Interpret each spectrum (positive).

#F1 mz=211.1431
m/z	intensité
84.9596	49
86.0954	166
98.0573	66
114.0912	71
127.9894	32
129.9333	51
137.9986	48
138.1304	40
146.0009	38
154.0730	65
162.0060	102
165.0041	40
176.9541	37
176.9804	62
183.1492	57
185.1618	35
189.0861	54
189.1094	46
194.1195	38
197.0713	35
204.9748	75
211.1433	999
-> [M+H]+ of C11H18N2O2; a weak lead is Cyclo(proline-leucine), CC(C)CC1NC(=O)C2CCCN2C1=O or something close to it. tR 257 s.

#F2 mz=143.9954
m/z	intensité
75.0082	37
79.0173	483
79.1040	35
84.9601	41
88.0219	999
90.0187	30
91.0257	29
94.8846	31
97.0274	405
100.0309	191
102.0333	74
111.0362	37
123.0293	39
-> By mass alone: 79.0173 C5H3O+. tR 319 s.

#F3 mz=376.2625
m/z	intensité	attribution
86.0578	504
117.0693	315	C9H9+
119.0819	183
127.0674	78
130.0744	71
131.0840	345	C10H11+
136.0095	119
145.1003	999	C11H13+
146.0963	81
159.1163	372	C12H15+
202.0153	95
287.0079	88
290.9053	68
303.1177	78
306.8834	75
313.9228	98
331.1213	81
331.9716	85
333.9486	75
354.8686	71
374.1521	78
376.2622	413	precursor
-> The ion is C26H34NO+. A better scan would help confirm this. (p = 0.92). tR 343 s.

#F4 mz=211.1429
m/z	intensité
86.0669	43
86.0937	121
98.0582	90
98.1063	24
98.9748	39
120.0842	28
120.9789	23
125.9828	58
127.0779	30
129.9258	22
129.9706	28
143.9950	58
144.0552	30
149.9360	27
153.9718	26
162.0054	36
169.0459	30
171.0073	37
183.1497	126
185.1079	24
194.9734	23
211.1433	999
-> The ion is C11H19N2O2+. A better scan would help confirm this. tR 289 s.

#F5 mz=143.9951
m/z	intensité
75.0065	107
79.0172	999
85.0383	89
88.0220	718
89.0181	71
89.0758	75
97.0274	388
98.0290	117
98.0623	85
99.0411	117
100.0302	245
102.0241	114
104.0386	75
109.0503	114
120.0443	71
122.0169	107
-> By mass alone: 79.0172 C5H3O+. tR 283 s.

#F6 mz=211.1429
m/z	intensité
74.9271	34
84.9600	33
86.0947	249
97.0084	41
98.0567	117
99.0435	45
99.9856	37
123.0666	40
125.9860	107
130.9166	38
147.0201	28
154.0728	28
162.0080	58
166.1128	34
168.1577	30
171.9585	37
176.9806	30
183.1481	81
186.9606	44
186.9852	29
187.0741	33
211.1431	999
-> The ion is C11H19N2O2+. A better scan would help confirm this. tR 322 s.

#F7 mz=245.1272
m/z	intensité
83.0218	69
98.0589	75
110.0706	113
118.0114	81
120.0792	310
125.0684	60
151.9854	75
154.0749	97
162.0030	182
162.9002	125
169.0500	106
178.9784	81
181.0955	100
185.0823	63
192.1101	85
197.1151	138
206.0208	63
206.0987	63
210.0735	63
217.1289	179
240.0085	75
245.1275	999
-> The ion is C14H17N2O2+. A better scan would help confirm this. tR 314 s.

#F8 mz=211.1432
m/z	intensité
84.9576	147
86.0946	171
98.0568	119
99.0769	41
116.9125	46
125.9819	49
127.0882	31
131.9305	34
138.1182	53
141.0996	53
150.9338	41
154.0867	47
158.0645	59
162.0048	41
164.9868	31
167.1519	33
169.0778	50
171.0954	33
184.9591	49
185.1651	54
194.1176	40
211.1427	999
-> Ion formula probably C11H19N2O2+. tR 321 s.

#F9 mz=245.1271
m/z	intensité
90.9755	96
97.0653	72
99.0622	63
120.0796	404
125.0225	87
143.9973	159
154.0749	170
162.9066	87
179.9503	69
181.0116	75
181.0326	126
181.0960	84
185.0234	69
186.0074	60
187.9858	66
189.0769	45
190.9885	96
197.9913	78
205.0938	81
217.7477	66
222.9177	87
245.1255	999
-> [M+H]+ of C14H16N2O2; a weak lead is cyclo(L-Phe-D-Pro), O=C1NC(Cc2ccccc2)C(=O)N2CCCC12 or something close to it. tR 346 s.

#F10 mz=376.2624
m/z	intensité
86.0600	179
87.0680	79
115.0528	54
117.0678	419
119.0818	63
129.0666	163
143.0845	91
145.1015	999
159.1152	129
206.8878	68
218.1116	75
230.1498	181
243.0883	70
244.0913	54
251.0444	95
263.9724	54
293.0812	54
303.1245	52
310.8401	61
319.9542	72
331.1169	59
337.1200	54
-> The ion is C26H34NO+. A better scan would help confirm this. tR 343 s.

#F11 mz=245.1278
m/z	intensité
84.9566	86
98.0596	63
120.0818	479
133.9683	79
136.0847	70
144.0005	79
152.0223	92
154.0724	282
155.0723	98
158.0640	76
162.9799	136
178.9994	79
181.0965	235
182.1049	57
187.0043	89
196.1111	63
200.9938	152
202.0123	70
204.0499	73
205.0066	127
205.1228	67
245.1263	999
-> Ion formula probably C14H17N2O2+. tR 313 s.

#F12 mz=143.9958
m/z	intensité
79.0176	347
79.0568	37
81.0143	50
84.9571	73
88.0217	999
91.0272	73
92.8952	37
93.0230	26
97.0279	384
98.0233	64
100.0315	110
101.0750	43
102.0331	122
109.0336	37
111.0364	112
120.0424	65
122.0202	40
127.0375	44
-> By mass alone: 79.0176 C5H3O+. tR 321 s.

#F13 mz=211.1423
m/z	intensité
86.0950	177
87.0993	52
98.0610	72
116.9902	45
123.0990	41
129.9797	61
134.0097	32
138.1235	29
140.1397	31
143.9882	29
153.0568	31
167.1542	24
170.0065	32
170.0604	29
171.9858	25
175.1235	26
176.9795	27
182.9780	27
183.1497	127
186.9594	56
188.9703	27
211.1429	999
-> The ion is C11H19N2O2+. A better scan would help confirm this. tR 323 s.

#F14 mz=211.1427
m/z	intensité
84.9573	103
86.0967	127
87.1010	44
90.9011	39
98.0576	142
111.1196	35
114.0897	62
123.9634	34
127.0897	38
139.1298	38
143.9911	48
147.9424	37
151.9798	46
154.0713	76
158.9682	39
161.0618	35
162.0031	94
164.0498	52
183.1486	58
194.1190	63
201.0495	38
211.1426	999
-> Ion formula probably C11H19N2O2+. tR 258 s.

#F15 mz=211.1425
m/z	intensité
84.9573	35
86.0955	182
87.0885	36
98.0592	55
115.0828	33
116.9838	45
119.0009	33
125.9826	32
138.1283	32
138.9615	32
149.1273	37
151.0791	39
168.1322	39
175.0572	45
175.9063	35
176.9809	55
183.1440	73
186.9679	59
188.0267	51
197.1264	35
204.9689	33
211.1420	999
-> The ion is C11H19N2O2+. A better scan would help confirm this. tR 290 s.

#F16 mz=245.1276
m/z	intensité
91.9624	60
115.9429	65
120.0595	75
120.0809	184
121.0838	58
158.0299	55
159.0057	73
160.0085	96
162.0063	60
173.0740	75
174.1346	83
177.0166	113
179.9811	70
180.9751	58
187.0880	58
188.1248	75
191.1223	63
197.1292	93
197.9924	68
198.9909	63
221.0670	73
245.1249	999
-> The ion is C14H17N2O2+. A better scan would help confirm this. tR 316 s.

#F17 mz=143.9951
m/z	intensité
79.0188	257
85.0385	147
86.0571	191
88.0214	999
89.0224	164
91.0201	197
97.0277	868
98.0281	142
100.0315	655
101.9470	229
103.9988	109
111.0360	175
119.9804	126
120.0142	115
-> Neutral losses: C3H6 to 101.9470. tR 352 s.

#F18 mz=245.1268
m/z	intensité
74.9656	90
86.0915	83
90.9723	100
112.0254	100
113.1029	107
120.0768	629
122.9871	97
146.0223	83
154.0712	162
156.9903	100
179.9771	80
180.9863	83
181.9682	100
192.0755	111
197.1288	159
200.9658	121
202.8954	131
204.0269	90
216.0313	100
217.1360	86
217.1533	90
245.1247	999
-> The ion is C14H17N2O2+. A better scan would help confirm this. Some main peaks are unassigned, so the spectrum may be mixed. tR 348 s.

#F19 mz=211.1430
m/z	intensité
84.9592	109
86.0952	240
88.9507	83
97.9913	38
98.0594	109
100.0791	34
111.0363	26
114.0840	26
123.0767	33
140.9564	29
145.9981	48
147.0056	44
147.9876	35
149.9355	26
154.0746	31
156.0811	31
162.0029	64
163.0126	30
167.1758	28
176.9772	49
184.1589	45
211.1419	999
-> The ion is C11H19N2O2+. A better scan would help confirm this. tR 254 s.

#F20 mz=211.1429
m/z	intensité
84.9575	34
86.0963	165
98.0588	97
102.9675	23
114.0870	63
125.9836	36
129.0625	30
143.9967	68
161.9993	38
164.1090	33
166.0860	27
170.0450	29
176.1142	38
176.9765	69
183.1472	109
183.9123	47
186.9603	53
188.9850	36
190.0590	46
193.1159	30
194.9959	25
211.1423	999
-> Ion formula probably C11H19N2O2+. tR 291 s.

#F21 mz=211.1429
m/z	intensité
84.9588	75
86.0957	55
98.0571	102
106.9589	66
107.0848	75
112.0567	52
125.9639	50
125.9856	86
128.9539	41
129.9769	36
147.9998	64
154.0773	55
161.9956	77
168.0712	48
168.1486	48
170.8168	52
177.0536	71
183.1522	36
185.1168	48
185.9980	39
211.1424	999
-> The ion is C11H19N2O2+. A better scan would help confirm this. tR 352 s.

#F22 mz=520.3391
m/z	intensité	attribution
86.0957	71	C5H12N+
104.1044	427
105.1059	19
124.9940	56
184.0712	836	C5H15NO4P+
185.0558	19
343.1620	17
366.1716	17
372.1446	19
390.7142	21
400.7350	20
451.0060	24
451.1242	19
468.2210	22
469.9780	21
502.3181	91
503.3347	43
504.9495	18
508.0649	19
520.3388	999	precursor
-> Tentatively the lipid LPC 18:2 (C26H50NO7P, [M+H]+). A better scan would help confirm this. (p = 0.63). tR 278 s.

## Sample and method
Source given for the study: Homo sapiens
Mass spectrometer: maXis
Sample metadata: extract: SPE, 100% methanol elution; medium: reinforced clostridial medium; setting: anaerobic; material: culture supernatant; method: C18 reverse phase, positive ESI, maXis Impact HD
Project: HMP cultures full set
